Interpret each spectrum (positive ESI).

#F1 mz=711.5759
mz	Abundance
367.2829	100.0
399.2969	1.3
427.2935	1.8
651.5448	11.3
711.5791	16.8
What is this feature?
Tentatively the lipid MG 17:0 (C20H40O4, [2M+Na]+). Another ion of the same compound would help confirm this. RT = 3.2 min

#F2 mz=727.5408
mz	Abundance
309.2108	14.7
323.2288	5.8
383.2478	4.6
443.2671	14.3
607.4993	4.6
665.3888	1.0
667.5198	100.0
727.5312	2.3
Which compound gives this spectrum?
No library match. Candidate ion formulas, none certain: C40H76N2O7P+ (96% of fragment height). Precursor loses C2H4O2 to 667.5198. RT = 3.2 min

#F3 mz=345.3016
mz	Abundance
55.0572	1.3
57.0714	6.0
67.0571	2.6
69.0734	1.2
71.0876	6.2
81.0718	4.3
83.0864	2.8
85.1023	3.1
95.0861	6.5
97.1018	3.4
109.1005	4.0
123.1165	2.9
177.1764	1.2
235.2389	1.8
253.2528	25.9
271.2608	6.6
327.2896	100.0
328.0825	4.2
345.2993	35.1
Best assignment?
Tentatively the lipid MG 17:0 (C20H40O4, [M+H]+). RT = 3.2 min.
Fragment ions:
- 95.0861 C7H11+
- 253.2528 C17H33O+ (loss of C3H8O3)
- 327.2896 C20H39O3+ (loss of H2O)
- 345.2993 C20H41O4+ precursor

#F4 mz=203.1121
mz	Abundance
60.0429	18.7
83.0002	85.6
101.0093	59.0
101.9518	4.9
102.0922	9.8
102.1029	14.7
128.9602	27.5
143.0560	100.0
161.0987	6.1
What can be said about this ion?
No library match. Formula: undetermined. Low-mass fragments fit 102.1029 C4H12N3+. RT = 3.3 min

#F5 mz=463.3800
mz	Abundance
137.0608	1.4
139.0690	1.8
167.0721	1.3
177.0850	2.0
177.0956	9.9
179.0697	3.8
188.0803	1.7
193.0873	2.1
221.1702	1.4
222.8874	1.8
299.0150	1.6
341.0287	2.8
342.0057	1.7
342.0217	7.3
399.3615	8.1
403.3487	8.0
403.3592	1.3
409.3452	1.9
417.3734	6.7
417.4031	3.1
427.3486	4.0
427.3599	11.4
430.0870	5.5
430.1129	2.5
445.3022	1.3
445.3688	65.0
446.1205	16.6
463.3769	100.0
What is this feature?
Likely formula C29H50O4 ([M+H]+, ion C29H51O4+). RT = 3.3 min.
Possible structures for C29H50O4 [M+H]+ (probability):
- Alpha-Tocospiro A, CC(=O)C1(O)C(C)=C(C)C(=O)C12CCC(C)(CCCC(C)CCCC(C)CCCC(C)C)O2 (0.23)
- CC(=O)C12OC(C)(CCCC(C)CCCC(C)CCCC(C)C)CCC1(O)C(=O)C(C)=C2C (0.08)
- CC1=C2CCC(C)(CCCC(C)CCCC(C)CCCC(C)C)OC23OC3(C)C(C)(O)C1=O (0.06)
- CC1=C(C)C(=O)C2(CCC(C)(CCCC(C)CCCC(C)CCCC(C)C)O2)C(C)(O)C1=O (0.05)
- not listed (0.58)
Fragment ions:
- 179.0697 C10H11O3+
- 399.3615 C28H47O+ (loss of CH2O2 + H2O)
- 417.3734 C28H49O2+ (loss of CH2O2)
- 427.3599 C29H47O2+ (loss of 2 H2O)
- 445.3688 C29H49O3+ (loss of H2O)
- 463.3769 C29H51O4+ precursor

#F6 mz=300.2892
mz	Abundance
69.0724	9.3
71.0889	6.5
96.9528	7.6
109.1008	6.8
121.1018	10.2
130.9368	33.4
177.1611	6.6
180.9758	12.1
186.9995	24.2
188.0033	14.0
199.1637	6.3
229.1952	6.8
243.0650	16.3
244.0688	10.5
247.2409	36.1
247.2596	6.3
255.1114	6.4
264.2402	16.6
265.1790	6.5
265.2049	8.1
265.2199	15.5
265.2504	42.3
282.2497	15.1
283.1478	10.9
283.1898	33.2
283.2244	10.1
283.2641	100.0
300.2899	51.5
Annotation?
Tentative composition C18H38NO2+. RT = 3.4 min

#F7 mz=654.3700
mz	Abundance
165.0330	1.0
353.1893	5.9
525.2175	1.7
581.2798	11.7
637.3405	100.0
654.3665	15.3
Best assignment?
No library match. Candidate ion formulas, none certain: C30H56NO14+ (100% of fragment height); C34H56NO9S+ (100% of fragment height). The first would be C30H52O14 as [M+NH4]+. Assuming C30H56NO14+: assigned ions: 637.3405 C30H53O14+, 581.2798 C26H45O14+, 353.1893 C26H25O+. Precursor loses NH3 to 637.3405. RT = 3.4 min

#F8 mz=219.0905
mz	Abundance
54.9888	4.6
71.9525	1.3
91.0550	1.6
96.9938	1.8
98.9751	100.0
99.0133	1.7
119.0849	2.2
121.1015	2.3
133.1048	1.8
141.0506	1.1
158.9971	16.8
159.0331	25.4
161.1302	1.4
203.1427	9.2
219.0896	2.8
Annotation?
Likely metal adduct ion. RT = 3.5 min

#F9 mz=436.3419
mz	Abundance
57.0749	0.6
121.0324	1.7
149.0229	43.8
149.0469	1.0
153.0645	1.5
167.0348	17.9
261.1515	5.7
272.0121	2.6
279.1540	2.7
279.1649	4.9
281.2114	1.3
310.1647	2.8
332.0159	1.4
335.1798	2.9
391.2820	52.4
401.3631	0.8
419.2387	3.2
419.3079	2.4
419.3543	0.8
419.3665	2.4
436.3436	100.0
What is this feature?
Likely formula C26H42O4 ([M+NH4]+, ion C26H46NO4+). Likely class: Benzene and substituted derivatives. A better scan would help confirm this. RT = 3.5 min.
Fragment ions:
- 149.0229 C8H5O3+
- 167.0348 C8H7O4+
- 436.3436 C26H46NO4+ precursor

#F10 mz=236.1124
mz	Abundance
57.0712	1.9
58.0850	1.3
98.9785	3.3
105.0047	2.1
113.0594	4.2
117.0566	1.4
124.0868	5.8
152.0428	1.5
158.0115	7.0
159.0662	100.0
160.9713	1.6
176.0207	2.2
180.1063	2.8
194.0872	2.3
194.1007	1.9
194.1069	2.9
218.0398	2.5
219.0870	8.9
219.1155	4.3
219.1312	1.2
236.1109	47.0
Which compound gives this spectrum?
Likely triacetin, CC(=O)OCC(COC(C)=O)OC(C)=O or a close isomer (C9H14O6, [M+NH4]+). RT = 3.5 min.
Possible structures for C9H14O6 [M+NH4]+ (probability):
- triacetin, CC(=O)OCC(COC(C)=O)OC(C)=O (0.40)
- not listed (0.60)
Fragment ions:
- 113.0594 C6H9O2+ (loss of C3H9NO4)
- 159.0662 C7H11O4+ (loss of C2H7NO2)
- 219.0870 C9H15O6+ (loss of NH3)
- 236.1109 C9H18NO6+ precursor

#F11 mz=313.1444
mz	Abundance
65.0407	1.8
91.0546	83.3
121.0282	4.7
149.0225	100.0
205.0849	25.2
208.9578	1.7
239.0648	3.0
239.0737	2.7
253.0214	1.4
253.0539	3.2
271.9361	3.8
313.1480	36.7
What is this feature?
Likely Benzyl butyl phthalate, CCCCOC(=O)c1ccccc1C(=O)OCc1ccccc1 or a close isomer (C19H20O4, [M+H]+). Likely class: Benzene and substituted derivatives. RT = 3.5 min.
Possible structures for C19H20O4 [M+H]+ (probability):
- Benzyl butyl phthalate, CCCCOC(=O)c1ccccc1C(=O)OCc1ccccc1 (0.45)
- not listed (0.55)
Fragment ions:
- 91.0546 C7H7+
- 121.0282 C7H5O2+ (loss of C12H16O2)
- 149.0225 C8H5O3+ (loss of C11H16O)
- 205.0849 C12H13O3+ (loss of C7H8O)
- 313.1480 C19H21O4+ precursor

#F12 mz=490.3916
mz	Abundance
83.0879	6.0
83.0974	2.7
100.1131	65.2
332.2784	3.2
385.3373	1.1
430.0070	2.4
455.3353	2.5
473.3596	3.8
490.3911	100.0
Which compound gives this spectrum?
Likely formula C30H51NO4 ([M+H]+, ion C30H52NO4+). RT = 3.5 min.
Fragment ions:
- 100.1131 C6H14N+
- 332.2784 C18H38NO4+ (loss of C12H14)
- 490.3911 C30H52NO4+ precursor

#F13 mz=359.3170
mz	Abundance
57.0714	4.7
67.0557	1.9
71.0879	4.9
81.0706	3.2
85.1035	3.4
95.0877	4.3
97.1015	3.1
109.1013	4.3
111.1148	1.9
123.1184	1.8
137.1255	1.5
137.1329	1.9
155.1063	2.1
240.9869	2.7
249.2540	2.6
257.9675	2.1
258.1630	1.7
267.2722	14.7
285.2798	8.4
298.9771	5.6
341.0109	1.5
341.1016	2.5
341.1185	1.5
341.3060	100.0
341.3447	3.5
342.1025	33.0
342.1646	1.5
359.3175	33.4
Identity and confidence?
Probably MG 18:0, C21H42O4, as [M+H]+. A better scan would help confirm this. RT = 3.6 min.
Fragment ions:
- 109.1013 C8H13+
- 285.2798 C18H37O2+ (loss of C3H6O2)
- 341.3060 C21H41O3+ (loss of H2O)
- 359.3175 C21H43O4+ precursor

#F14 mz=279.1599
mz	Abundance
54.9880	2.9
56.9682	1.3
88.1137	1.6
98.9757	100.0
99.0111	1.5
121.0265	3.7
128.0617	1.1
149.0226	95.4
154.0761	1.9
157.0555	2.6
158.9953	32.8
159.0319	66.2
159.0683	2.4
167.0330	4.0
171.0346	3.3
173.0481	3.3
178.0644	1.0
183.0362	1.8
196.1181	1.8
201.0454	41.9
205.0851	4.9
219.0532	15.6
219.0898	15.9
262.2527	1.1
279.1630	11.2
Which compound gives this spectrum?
Reads as calcium adduct ion (CaC10H27N2O4+). RT = 3.6 min

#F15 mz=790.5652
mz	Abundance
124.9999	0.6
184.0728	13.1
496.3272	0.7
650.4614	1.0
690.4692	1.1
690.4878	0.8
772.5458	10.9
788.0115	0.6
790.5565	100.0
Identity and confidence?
Tentative composition C42H81NO10P+. RT = 3.6 min.
Fragment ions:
- 124.9999 C2H6O4P+
- 184.0728 C5H15NO4P+
- 496.3272 C27H46NO7+
- 690.4692 C36H69NO9P+ (loss of C6H12O)
- 690.4878 C40H69NO6P+ (loss of C2H12O4)
- 772.5458 C42H79NO9P+ (loss of H2O)
- 790.5565 C42H81NO10P+ precursor

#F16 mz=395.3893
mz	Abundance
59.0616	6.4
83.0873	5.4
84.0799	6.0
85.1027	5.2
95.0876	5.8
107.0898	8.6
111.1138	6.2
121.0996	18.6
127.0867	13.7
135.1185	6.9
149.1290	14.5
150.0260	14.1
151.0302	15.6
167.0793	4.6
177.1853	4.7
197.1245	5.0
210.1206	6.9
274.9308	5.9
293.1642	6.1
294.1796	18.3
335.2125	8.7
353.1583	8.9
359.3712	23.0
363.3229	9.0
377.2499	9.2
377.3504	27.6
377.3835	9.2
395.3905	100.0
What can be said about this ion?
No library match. Formula: undetermined. Low-mass fragments fit 135.1185 C10H15+, 84.0799 C5H10N+, 59.0616 C2H7N2+. Often a marker: 84.0799 (lysine or pipecolate immonium); isomers are possible. RT = 3.7 min

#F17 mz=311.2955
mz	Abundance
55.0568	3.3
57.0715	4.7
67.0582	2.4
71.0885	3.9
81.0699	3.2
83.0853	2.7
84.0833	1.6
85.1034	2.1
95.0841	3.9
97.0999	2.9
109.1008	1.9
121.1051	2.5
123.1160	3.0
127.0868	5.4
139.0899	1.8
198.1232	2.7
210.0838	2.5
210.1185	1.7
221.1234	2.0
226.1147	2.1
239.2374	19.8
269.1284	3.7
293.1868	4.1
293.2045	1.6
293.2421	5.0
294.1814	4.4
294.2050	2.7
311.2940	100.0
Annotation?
Tentative composition C20H39O2+. RT = 3.9 min

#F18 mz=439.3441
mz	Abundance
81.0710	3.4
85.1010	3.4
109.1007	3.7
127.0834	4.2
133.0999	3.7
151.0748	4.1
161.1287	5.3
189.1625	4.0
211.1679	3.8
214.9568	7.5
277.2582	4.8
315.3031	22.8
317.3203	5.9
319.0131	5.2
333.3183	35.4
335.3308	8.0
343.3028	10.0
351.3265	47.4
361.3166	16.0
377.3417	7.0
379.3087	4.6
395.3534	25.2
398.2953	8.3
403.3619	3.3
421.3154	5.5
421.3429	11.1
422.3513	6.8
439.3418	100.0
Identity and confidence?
Likely formula C26H46O5 ([M+H]+, ion C26H47O5+). RT = 4.0 min.
Possible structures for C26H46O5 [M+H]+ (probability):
- CCCCCCCCCCCCCCCCCC=C1CC(CO)(COC(C)=O)OC1=O (0.46)
- not listed (0.54)
Fragment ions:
- 81.0710 C6H9+
- 85.1010 C6H13+
- 109.1007 C8H13+
- 151.0748 C9H11O2+
- 315.3031 C23H39+ (loss of C3H8O5)
- 317.3203 C23H41+ (loss of C3H6O5)
- 333.3183 C23H41O+ (loss of C3H6O4)
- 335.3308 C23H43O+ (loss of C3H4O4)
- 343.3028 C24H39O+ (loss of C2H8O4)
- 351.3265 C23H43O2+ (loss of C3H4O3)
- 377.3417 C25H45O2+ (loss of CH2O3)
- 395.3534 C25H47O3+ (loss of CO2)
- 439.3418 C26H47O5+ precursor

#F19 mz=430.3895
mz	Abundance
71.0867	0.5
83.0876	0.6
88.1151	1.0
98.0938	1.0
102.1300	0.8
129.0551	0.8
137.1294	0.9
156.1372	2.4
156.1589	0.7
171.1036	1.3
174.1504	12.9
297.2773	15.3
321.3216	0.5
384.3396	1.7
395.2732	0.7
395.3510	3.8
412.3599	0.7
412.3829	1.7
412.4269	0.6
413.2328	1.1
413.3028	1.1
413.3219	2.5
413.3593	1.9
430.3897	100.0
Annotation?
The ion is C25H52NO4+. A better scan would help confirm this. RT = 4.1 min

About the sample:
Source: Homo sapiens
Study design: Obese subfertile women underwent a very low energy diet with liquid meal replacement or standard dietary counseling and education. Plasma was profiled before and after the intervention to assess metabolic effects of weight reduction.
Material: plasma
Title: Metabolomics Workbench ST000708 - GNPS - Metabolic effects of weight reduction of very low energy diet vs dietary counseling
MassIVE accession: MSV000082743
